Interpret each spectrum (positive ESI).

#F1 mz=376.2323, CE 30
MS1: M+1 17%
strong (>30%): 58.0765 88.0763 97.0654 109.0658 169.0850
Tentative composition C18H34NO7+. A better scan would help confirm this. RT = 7.4 min.
Ranked candidates for C18H33NO7 [M+H]+: CCCCCCCC1OCC(O)C(C(O)C(O)C(=O)N2CCOCC2)O1 (20%); CCCCCCC1(C)OCC(O)C(C(O)C(O)C(=O)N2CCOCC2)O1 (7%); CC(C)(C)OC(=O)CCOCCN(CCOCC=O)C(=O)OC(C)(C)C (4%); other (69%)
Assigned peaks: 88.0763 C4H10NO+; 97.0654 C6H9O+; 109.0658 C7H9O+

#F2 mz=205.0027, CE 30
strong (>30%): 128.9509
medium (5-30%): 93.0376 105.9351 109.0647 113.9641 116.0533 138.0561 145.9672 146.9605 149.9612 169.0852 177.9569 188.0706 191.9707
Likely inorganic or metal-containing ion. RT = 7.4 min

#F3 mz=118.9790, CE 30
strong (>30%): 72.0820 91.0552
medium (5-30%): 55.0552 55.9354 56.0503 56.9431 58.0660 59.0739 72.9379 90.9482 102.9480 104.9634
Likely inorganic or metal-containing ion. A better scan would help confirm this. RT = 7.4 min

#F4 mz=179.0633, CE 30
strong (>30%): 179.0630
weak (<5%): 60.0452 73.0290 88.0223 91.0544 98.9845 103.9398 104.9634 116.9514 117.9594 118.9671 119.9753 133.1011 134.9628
Likely inorganic or metal-containing ion. A better scan would help confirm this. RT = 7.4 min

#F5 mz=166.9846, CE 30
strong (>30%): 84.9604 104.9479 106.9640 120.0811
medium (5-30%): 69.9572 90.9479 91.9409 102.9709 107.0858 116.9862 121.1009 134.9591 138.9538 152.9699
Likely inorganic or metal-containing ion. RT = 7.4 min

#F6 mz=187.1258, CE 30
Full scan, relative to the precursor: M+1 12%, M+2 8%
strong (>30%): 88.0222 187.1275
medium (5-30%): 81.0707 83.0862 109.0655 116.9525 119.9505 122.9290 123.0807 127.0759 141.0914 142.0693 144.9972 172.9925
Likely formula C9H18N2S ([M+H]+, ion C9H19N2S+). RT = 7.4 min.
Ranked candidates for C9H18N2S [M+H]+: 3-cyclohexyl-1,1-dimethylthiourea, CN(C)C(=S)NC1CCCCC1 (45%); other (55%)
Assigned peaks: 81.0707 C6H9+; 83.0862 C6H11+; 88.0222 C3H6NS+ loss of C6H13N; 142.0693 C7H12NS+ loss of C2H7N; 187.1275 precursor

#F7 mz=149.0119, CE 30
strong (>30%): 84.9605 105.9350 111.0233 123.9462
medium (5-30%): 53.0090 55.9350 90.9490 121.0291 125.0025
Likely inorganic or metal-containing ion. RT = 7.4 min

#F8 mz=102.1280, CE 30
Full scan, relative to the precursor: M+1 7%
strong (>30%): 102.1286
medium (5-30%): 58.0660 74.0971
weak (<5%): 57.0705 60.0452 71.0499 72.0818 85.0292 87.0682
Likely Triethylamine, CCN(CC)CC (C6H15N, [M+H]+). Class: Organonitrogen compounds. RT = 7.4 min.
Ranked candidates for C6H15N [M+H]+: Triethylamine, CCN(CC)CC (76%); other (24%)
Assigned peaks: 57.0705 C4H9+ loss of C2H7N; 58.0660 C3H8N+ loss of C3H8; 72.0818 C4H10N+ loss of C2H6; 74.0971 C4H12N+ loss of C2H4; 102.1286 precursor

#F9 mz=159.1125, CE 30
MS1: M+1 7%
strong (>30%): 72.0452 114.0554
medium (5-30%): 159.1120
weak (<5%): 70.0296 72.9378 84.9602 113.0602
[M+H]+ of C7H14N2O2; a weak lead is N,N-dimethylmorpholine-4-carboxamide, CN(C)C(=O)N1CCOCC1 or something close to it. RT = 7.4 min.
Ranked candidates for C7H14N2O2 [M+H]+: N,N-dimethylmorpholine-4-carboxamide, CN(C)C(=O)N1CCOCC1 (40%); other (60%)
Assigned peaks: 70.0296 C3H4NO+ loss of C4H11NO; 72.0452 C3H6NO+ loss of C4H9NO; 114.0554 C5H8NO2+ loss of C2H7N; 159.1120 precursor

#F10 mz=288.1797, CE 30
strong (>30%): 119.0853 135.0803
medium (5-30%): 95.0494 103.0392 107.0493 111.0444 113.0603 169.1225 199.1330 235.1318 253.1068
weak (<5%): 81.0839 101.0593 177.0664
Likely formula C14H22O5 ([M+NH4]+, ion C14H26NO5+). RT = 7.4 min.
Assigned peaks: 95.0494 C6H7O+; 101.0593 C5H9O2+; 103.0392 C4H7O3+; 107.0493 C7H7O+; 111.0444 C6H7O2+; 113.0603 C6H9O2+; 119.0853 C9H11+; 135.0803 C9H11O+; 169.1225 C10H17O2+; 199.1330 C11H19O3+ loss of C3H7NO2

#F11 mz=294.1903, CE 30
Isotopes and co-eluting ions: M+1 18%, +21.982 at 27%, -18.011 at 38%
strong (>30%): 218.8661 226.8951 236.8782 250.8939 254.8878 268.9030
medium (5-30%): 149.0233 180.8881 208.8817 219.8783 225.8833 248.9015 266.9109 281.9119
Likely inorganic or metal-containing ion. RT = 7.4 min

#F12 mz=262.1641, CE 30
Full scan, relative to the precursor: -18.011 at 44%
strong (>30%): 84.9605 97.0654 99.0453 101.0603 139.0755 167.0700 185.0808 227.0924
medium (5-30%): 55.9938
Tentative composition C12H24NO5+. RT = 7.4 min.
Assigned peaks: 97.0654 C6H9O+; 99.0453 C5H7O2+; 101.0603 C5H9O2+; 139.0755 C8H11O2+; 167.0700 C9H11O3+ loss of C3H13NO2; 185.0808 C9H13O4+ loss of C3H11NO

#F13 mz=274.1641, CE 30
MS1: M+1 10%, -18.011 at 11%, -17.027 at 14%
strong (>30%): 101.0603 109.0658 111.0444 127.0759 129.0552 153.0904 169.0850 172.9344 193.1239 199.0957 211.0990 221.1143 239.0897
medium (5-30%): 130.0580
Tentative composition C13H24NO5+. RT = 7.5 min

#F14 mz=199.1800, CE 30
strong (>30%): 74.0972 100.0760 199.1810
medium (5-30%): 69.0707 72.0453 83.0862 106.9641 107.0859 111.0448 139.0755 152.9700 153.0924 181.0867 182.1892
Likely formula C11H22N2O ([M+H]+, ion C11H23N2O+). Class: Organic carbonic acids and derivatives. RT = 7.5 min.
Ranked candidates for C11H22N2O [M+H]+: 3-cyclohexyl-1,1-diethylurea, CCN(CC)C(=O)NC1CCCCC1 (42%); 3-(cyclopentylmethyl)-1,1-diethylurea, CCN(CC)C(=O)NCC1CCCC1 (6%); other (52%)
Assigned peaks: 69.0707 C5H9+; 72.0453 C3H6NO+; 74.0972 C4H12N+; 83.0862 C6H11+; 100.0760 C5H10NO+ loss of C6H13N; 107.0859 C8H11+ loss of C3H12N2O; 199.1810 precursor

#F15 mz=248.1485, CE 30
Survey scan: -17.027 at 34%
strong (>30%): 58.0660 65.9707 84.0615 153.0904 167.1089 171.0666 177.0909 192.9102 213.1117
Tentative composition C11H22NO5+. RT = 7.5 min

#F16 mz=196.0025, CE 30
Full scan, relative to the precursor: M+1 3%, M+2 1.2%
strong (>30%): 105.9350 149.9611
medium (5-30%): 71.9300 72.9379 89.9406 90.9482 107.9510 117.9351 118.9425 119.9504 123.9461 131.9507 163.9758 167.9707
Likely inorganic or metal-containing ion. RT = 7.5 min

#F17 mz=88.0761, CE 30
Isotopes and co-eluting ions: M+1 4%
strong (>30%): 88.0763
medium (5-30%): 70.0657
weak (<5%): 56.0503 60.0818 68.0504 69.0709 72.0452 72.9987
The ion is C4H10NO+. RT = 7.5 min.
Ranked candidates: Diethanolamine, OCCNCCO as [M+H-H2O]+ (28%); 1,2-dimethylaziridin-2-ol, CN1CC1(C)O as [M+H]+ (5%); 2-(1-Aziridinyl)ethanol, OCCN1CC1 as [M+H]+ (4%); other (63%)
Assigned peaks: 56.0503 C3H6N+ loss of CH4O; 70.0657 C4H8N+ loss of H2O; 88.0763 precursor

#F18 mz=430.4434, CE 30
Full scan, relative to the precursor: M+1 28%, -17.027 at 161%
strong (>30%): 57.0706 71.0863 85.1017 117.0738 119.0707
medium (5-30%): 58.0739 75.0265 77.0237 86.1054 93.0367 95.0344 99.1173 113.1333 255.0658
Small ions: 119.0707 C5H11O3+, 113.1333 C8H17+, 99.1173 C7H15+, 85.1017 C6H13+, 77.0237 C2H5O3+, 71.0863 C5H11+. No formula scored well. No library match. RT = 7.5 min

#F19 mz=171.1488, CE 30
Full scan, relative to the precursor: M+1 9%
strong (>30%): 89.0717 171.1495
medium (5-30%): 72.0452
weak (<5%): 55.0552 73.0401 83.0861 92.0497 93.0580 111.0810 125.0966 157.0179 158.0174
Tentatively 3-Cyclohexyl-1,1-dimethylurea, CN(C)C(=O)NC1CCCCC1 (C9H18N2O, [M+H]+). RT = 7.5 min.
Ranked candidates for C9H18N2O [M+H]+: 3-Cyclohexyl-1,1-dimethylurea, CN(C)C(=O)NC1CCCCC1 (65%); other (35%)
Assigned peaks: 72.0452 C3H6NO+ loss of C6H13N; 73.0401 C2H5N2O+ loss of C7H14; 83.0861 C6H11+ loss of C3H8N2O; 89.0717 C3H9N2O+ loss of C6H10; 171.1495 precursor

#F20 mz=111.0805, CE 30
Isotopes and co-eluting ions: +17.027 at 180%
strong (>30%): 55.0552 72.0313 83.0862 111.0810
The ion is C7H11O+. A better scan would help confirm this. RT = 7.5 min.
Ranked candidates: 5-propyloxolan-2-one, CCCC1CCC(=O)O1 as [M+H-H2O]+ (27%); 2-Ethyl-5-methylfuran, CCc1ccc(C)o1 as [M+H]+ (3%); other (70%)
Assigned peaks: 55.0552 C4H7+ loss of C3H4O; 83.0862 C6H11+ loss of CO; 111.0810 precursor

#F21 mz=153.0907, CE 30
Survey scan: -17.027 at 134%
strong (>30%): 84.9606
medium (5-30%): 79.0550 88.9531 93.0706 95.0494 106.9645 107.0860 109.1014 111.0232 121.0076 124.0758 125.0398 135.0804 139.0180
Likely formula C9H12O2 ([M+H]+, ion C9H13O2+). Much of the strong signal is not assigned to this ion. RT = 7.5 min

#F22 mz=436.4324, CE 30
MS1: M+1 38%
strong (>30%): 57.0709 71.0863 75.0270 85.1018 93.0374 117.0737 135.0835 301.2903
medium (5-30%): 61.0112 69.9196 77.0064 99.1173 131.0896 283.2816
Small ions: 99.1173 C7H15+, 85.1018 C6H13+. No formula scored well. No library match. RT = 7.5 min

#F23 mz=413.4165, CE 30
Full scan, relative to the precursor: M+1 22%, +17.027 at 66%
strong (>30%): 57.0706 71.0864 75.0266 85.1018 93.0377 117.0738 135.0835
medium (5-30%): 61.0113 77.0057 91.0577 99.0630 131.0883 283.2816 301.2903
Small ions: 85.1018 C6H13+. No formula scored well. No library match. RT = 7.5 min

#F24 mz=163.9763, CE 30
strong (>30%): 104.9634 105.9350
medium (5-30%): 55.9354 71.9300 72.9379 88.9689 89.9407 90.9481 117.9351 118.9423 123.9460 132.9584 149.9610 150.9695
Likely inorganic or metal-containing ion. RT = 7.5 min

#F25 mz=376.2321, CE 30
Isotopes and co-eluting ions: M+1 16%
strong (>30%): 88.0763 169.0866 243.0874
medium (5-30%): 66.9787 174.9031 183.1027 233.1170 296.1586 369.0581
Small ions: 169.0866 C9H13O3+, 88.0763 C4H10NO+. No formula scored well. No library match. RT = 7.6 min

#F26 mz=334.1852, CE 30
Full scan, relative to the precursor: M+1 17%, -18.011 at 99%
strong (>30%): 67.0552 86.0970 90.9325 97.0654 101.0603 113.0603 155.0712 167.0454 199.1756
Tentative composition C15H28NO7+. RT = 7.6 min.
Assigned peaks: 67.0552 C5H7+; 86.0970 C5H12N+; 97.0654 C6H9O+; 101.0603 C5H9O2+; 113.0603 C6H9O2+; 155.0712 C8H11O3+

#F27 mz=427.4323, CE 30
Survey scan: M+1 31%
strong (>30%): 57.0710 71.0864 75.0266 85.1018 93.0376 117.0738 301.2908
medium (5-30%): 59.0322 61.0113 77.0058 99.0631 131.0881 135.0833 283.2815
Small ions: 85.1018 C6H13+. No formula scored well. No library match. RT = 7.6 min

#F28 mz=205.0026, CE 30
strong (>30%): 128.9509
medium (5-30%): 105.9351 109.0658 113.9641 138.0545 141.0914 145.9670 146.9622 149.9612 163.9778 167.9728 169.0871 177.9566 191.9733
Likely inorganic or metal-containing ion. RT = 7.6 min

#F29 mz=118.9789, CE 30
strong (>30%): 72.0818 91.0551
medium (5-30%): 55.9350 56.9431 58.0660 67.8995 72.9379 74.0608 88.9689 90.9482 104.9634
Likely inorganic or metal-containing ion. A better scan would help confirm this. RT = 7.6 min

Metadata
Organism: Homo sapiens
Instrument: Agilent 6545 QTOF
Extract: 80% methanol
Genotype: control (empty vector)
Material: breast cancer cells
Strain: MDA-MB-231
This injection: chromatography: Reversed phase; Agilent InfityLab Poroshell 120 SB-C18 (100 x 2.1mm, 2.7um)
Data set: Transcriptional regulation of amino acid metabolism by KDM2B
